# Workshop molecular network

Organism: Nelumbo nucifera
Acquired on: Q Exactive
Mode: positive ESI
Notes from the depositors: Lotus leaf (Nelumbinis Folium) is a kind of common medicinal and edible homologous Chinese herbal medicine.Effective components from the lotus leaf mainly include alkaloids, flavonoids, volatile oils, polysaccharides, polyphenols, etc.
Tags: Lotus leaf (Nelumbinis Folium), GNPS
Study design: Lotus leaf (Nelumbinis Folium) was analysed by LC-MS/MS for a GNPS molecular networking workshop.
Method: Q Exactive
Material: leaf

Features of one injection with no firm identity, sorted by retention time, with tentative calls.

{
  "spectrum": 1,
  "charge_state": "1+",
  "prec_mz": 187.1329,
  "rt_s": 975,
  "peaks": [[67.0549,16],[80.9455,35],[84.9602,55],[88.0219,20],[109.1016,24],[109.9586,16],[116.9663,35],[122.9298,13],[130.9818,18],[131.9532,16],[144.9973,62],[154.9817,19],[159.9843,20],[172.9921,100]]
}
Best ion formula, uncertain: C10H19O3+. The call may need more than this one scan. Some main peaks are unassigned, so the spectrum may be mixed.

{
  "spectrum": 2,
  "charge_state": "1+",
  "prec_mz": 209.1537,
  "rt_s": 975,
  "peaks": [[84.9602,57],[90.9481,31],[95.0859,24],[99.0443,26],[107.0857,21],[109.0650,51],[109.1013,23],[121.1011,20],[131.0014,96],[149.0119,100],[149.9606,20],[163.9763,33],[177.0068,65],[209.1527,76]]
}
Likely formula C13H20O2 ([M+H]+, ion C13H21O2+). Some main peaks are unassigned, so the spectrum may be mixed.

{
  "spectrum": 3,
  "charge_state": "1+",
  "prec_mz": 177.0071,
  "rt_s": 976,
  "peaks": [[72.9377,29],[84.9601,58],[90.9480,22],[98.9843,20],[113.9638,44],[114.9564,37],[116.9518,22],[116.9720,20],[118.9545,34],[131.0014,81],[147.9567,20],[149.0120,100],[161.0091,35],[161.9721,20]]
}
Reads as inorganic or metal-containing ion. (p = 0.65)
